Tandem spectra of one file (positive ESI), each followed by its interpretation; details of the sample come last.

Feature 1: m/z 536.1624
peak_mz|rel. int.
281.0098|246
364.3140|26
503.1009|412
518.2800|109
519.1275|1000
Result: Reads as siloxane background ion. This scan alone may not settle the call. (p = 0.93). Retention time: 20.1 min.

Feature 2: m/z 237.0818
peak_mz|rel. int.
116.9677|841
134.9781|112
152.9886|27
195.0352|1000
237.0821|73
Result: Reads as calcium adduct ion (CaC8H21O3S+). (p = 0.93). Retention time: 19.9 min.

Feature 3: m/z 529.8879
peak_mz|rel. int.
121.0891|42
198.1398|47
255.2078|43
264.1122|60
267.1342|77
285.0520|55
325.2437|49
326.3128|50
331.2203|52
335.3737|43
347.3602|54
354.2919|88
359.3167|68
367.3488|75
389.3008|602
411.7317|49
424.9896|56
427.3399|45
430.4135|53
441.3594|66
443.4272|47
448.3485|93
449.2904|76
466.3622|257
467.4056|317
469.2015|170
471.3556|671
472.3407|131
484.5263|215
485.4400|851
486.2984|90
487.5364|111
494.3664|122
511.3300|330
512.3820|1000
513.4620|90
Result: Reads as inorganic or metal-containing ion. This scan alone may not settle the call. (p = 0.78). Retention time: 19.3 min.

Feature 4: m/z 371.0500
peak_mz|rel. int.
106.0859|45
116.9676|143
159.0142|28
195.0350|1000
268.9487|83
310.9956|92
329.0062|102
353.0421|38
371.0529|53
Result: Reads as metal adduct ion. This scan alone may not settle the call. (p = 0.69). Retention time: 20.1 min.

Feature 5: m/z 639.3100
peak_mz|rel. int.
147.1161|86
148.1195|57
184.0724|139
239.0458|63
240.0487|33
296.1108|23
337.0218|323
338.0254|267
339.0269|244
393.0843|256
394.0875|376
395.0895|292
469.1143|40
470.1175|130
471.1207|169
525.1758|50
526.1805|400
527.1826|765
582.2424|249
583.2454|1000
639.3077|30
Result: By mass alone: 147.1161 C11H15+. Retention time: 19.2 min.

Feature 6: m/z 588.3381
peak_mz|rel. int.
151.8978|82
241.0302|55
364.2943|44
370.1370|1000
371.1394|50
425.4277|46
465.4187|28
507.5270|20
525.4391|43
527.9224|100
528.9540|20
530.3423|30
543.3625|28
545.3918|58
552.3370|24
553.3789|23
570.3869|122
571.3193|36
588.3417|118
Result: [M+Na]+ of C33H47N3O5, probably CC(C)(C)c1cc(Cn2c(=O)[nH]c(=O)n(Cc3cc(C(C)(C)C)c(O)c(C(C)(C)C)c3)c2=O)cc(C(C)(C)C)c1O. This scan alone may not settle the call. (p = 0.71). Retention time: 19.4 min.
Candidates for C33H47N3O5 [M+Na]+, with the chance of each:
  CC(C)(C)c1cc(Cn2c(=O)[nH]c(=O)n(Cc3cc(C(C)(C)C)c(O)c(C(C)(C)C)c3)c2=O)cc(C(C)(C)C)c1O: 0.71
  not listed: 0.29

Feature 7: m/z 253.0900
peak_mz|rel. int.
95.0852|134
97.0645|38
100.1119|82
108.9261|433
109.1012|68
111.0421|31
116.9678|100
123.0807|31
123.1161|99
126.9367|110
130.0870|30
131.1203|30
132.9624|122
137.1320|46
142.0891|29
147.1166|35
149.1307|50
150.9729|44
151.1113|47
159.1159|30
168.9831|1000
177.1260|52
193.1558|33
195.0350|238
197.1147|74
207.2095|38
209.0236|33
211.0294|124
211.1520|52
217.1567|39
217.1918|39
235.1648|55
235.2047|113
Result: By mass alone: 123.1161 C9H15+, 109.1012 C8H13+, 95.0852 C7H11+. Retention time: 20.2 min.

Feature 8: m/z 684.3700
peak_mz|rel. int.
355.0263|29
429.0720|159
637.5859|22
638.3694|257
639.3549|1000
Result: Reads as siloxane background ion. This scan alone may not settle the call. (p = 0.93). Retention time: 19.5 min.

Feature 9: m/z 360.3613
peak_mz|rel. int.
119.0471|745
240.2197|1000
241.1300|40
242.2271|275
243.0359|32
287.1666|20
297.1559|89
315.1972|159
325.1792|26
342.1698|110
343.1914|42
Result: The ion is C25H46N+. This scan alone may not settle the call. Some main peaks are unassigned, so the spectrum may be mixed. Retention time: 19.3 min.

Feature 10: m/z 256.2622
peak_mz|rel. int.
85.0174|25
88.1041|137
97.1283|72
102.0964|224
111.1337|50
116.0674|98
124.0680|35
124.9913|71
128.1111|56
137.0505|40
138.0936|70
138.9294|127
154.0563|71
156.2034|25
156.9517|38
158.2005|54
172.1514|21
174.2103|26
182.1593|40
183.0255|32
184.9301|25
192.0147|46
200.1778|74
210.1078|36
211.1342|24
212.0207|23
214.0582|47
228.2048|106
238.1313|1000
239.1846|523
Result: Best ion formula, uncertain: C16H34NO+. Some main peaks are unassigned, so the spectrum may be mixed. Retention time: 20.5 min.

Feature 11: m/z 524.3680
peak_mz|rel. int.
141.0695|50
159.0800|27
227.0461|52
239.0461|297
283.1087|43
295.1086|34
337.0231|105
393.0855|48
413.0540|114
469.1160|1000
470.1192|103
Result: The ion is C26H55NO7P+. Some main peaks are unassigned, so the spectrum may be mixed. Retention time: 19.9 min.

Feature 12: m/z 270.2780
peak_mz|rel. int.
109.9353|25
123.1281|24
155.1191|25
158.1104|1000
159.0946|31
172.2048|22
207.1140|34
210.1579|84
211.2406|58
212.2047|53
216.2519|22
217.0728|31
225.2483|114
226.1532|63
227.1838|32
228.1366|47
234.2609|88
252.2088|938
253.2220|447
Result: Best ion formula, uncertain: C17H36NO+. Some main peaks are unassigned, so the spectrum may be mixed. Retention time: 19.3 min.

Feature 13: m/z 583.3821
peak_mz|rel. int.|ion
219.1323|1000|C9H19N2O4+
510.2799|22|
526.2200|176|
527.2049|622|
Result: Best ion formula, uncertain: C33H51N4O5+. This ion alone may not settle the call. (p = 0.60). Retention time: 19.6 min.

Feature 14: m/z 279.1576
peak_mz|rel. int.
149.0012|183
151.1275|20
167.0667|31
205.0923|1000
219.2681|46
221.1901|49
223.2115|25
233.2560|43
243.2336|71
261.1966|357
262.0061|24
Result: Best ion formula, uncertain: C16H23O4+. Some main peaks are unassigned, so the spectrum may be mixed. Retention time: 20.4 min.

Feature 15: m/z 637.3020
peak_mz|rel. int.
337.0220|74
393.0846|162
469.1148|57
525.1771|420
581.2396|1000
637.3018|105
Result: Mass differences fit C4H8 to 581.2396. Ranked ion formulas (unconfirmed): C27H50NaO15+, score 0.36. Retention time: 20.0 min.

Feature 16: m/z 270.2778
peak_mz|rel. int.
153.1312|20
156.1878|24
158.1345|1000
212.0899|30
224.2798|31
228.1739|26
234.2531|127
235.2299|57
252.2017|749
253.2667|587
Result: Best ion formula, uncertain: C17H36NO+. Some main peaks are unassigned, so the spectrum may be mixed. Retention time: 20.4 min.

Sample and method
Species: Mus musculus
Acquired on: LTQ Orbitrap Velos
Study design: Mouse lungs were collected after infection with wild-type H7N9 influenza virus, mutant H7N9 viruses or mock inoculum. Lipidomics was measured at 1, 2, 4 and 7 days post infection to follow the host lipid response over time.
Run details: method: lipidomics LC-MS/MS positive mode, LTQ Orbitrap Velos; time: 1 days; material: lung
Project: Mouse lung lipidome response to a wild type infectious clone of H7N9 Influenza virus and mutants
